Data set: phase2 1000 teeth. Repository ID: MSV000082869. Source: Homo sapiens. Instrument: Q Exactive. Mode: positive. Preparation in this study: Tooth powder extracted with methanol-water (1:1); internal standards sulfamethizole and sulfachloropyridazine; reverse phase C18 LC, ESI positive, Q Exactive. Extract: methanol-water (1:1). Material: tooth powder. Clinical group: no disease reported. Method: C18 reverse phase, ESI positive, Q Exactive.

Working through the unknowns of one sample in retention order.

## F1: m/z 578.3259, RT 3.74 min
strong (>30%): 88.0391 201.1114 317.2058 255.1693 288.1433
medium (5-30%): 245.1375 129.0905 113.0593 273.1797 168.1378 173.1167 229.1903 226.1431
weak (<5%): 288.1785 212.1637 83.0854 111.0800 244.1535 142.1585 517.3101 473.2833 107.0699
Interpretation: Fragments with one fitting formula: 173.1167 C9H17O3+, 168.1378 C10H18NO+, 129.0905 C7H13O2+, 113.0593 C6H9O2+, 88.0391 C3H6NO2+. Ranked ion formulas (unconfirmed): C26H48N3O11+, score 0.15.

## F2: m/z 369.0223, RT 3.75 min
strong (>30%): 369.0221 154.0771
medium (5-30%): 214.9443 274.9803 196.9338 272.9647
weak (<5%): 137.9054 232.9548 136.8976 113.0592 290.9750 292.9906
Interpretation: Reads as inorganic or metal-containing ion. (p = 0.80)

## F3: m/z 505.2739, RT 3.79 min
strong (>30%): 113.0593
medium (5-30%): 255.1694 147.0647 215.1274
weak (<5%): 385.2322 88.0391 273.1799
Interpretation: C23H41N2O10+; most likely C23H40N2O10 as [M+H]+. No structure assigned. (p = 0.81).
Annotated peaks: 255.1694: C13H23N2O3+; 215.1274: C11H19O4+; 147.0647: C6H11O4+; 113.0593: C6H9O2+

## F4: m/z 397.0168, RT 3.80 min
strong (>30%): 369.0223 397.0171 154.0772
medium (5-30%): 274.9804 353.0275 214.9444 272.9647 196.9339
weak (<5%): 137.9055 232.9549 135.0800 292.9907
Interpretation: Losses from the precursor: CO to 369.0223, CO2 to 353.0275. Ranked ion formulas (unconfirmed): C19H14BrN2O3+, score 0.48.

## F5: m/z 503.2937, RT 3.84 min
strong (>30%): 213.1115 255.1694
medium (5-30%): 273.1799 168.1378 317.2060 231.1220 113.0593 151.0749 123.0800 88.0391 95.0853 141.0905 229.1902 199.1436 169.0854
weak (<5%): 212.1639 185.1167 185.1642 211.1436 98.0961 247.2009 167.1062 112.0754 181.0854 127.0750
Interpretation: Ranked ion formulas (unconfirmed): C24H43N2O9+, score 0.62. If right, neutral C24H42N2O9, [M+H]+. Assuming C24H43N2O9+: assigned ions: 317.2060 C15H29N2O5+, 273.1799 C13H25N2O4+, 255.1694 C13H23N2O3+, 231.1220 C11H19O5+, 229.1902 C12H25N2O2+, 213.1115 C11H17O4+, 212.1639 C12H22NO2+, 199.1436 C10H19N2O2+, 169.0854 C9H13O3+, 168.1378 C10H18NO+, 151.0749 C9H11O2+, 141.0905 C8H13O2+, 123.0800 C8H11O+, 113.0593 C6H9O2+, 95.0853 C7H11+, 88.0391 C3H6NO2+.

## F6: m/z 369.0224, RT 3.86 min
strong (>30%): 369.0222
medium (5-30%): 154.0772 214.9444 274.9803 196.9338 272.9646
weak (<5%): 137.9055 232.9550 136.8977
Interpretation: Reads as inorganic or metal-containing ion. (p = 0.80)

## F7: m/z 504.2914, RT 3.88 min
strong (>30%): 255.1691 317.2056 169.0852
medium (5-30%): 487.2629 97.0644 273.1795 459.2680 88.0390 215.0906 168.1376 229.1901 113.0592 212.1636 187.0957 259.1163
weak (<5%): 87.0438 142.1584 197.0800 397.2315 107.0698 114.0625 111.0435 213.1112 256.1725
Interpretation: C23H42N3O9+; most likely C23H38N2O9 as [M+NH4]+. No structure assigned. (p = 0.79).
Annotated peaks: 487.2629: C23H39N2O9+; 459.2680: C22H39N2O8+; 317.2056: C15H29N2O5+; 273.1795: C13H25N2O4+; 259.1163: C12H19O6+; 255.1691: C13H23N2O3+; 229.1901: C12H25N2O2+; 215.0906: C10H15O5+; 212.1636: C12H22NO2+; 187.0957: C9H15O4+; 169.0852: C9H13O3+; 168.1376: C10H18NO+; 113.0592: C6H9O2+; 97.0644: C6H9O+; 88.0390: C3H6NO2+; 87.0438: C4H7O2+

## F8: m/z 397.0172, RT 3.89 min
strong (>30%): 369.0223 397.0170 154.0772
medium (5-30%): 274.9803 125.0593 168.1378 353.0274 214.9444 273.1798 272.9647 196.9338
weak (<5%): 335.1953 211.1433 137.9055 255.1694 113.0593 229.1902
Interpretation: Losses from the precursor: CO to 369.0223, CO2 to 353.0274. Fragments with one fitting formula: 168.1378 C10H18NO+, 125.0593 C7H9O2+.

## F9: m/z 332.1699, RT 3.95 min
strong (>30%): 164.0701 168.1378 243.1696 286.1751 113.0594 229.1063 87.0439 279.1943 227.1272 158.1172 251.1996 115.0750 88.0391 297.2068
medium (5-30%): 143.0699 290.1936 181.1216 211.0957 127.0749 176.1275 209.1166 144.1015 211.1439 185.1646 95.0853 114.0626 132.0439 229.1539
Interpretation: Tentative composition C15H26NO7+. This scan alone may not settle the call. (p = 0.81).
Annotated peaks: 229.1063: C11H17O5+; 227.1272: C12H19O4+; 211.0957: C11H15O4+; 209.1166: C12H17O3+; 181.1216: C11H17O2+; 176.1275: C8H18NO3+; 168.1378: C10H18NO+; 164.0701: C9H10NO2+; 158.1172: C8H16NO2+; 143.0699: C7H11O3+; 127.0749: C7H11O2+; 115.0750: C6H11O2+; 113.0594: C6H9O2+; 95.0853: C7H11+; 87.0439: C4H7O2+

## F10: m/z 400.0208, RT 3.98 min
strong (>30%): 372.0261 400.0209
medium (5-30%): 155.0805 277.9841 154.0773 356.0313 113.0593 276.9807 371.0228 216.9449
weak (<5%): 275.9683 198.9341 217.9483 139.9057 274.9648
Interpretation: Losses from the precursor: CO to 372.0261, CO2 to 356.0313. Fragments with one fitting formula: 155.0805 C7H11N2O2+, 113.0593 C6H9O2+.

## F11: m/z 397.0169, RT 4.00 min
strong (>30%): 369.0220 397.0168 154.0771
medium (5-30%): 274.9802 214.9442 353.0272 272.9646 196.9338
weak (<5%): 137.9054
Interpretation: Losses from the precursor: CO to 369.0220, CO2 to 353.0272. Ranked ion formulas (unconfirmed): C19H14BrN2O3+, score 0.40.

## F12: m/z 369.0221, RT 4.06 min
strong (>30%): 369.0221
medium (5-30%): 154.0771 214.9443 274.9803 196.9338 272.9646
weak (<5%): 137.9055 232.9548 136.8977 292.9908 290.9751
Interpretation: Reads as inorganic or metal-containing ion. (p = 0.80)

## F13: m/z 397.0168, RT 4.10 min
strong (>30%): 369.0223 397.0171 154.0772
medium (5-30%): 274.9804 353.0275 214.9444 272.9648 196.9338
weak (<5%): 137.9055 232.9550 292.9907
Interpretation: Losses from the precursor: CO to 369.0223, CO2 to 353.0275. Ranked ion formulas (unconfirmed): C19H14BrN2O3+, score 0.47.

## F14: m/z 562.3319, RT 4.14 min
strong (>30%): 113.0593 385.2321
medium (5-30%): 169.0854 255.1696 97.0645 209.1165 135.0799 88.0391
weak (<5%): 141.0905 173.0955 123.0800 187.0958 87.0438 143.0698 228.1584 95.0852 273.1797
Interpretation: Fragments with one fitting formula: 135.0799 C9H11O+, 113.0593 C6H9O2+, 97.0645 C6H9O+, 88.0391 C3H6NO2+.

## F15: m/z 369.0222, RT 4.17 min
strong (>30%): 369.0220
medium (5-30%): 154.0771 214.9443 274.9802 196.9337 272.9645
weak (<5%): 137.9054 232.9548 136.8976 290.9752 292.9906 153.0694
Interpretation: Reads as inorganic or metal-containing ion. (p = 0.80)

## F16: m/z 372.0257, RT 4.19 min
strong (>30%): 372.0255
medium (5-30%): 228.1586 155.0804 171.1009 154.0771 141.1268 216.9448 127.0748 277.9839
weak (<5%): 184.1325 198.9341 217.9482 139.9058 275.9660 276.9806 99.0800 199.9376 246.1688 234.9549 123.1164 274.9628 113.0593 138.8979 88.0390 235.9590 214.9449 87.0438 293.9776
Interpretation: Reads as inorganic or metal-containing ion. This scan alone may not settle the call. (p = 0.78)

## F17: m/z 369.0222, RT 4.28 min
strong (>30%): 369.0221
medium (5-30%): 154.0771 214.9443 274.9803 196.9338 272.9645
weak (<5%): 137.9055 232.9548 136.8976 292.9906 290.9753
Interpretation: Reads as inorganic or metal-containing ion. (p = 0.80)

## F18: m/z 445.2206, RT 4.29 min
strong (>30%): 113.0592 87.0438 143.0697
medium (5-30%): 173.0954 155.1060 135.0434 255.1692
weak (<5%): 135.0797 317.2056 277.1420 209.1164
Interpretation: C25H33O7+; most likely C25H32O7 as [M+H]+. No structure assigned. Likely class: Benzene and substituted derivatives. (p = 0.85).
Ranked candidates for C25H32O7 [M+H]+: C=C(C)C(=O)OCC(O)COc1ccc(C(C)(C)c2ccc(OCC(O)CO)cc2)cc1 (in silico): 0.10; other: 0.90
Annotated peaks: 173.0954: C12H13O+; 155.1060: C9H15O2+; 143.0697: C7H11O3+; 135.0434: C8H7O2+; 113.0592: C6H9O2+; 87.0438: C4H7O2+

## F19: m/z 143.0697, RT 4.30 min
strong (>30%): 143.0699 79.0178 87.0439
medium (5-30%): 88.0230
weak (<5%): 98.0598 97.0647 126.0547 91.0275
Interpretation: C7H11O3+; most likely C7H10O3 as [M+H]+. No structure assigned. (p = 0.71).
Ranked candidates for C7H10O3 [M+H]+: Glycidyl methacrylate, C=C(C)C(=O)OCC1CO1: 0.13; C#CCOC(=O)CC(C)O (in silico): 0.13; other: 0.74
Annotated peaks: 143.0699: C7H11O3+ (precursor); 87.0439: C4H7O2+; 79.0178: C5H3O+
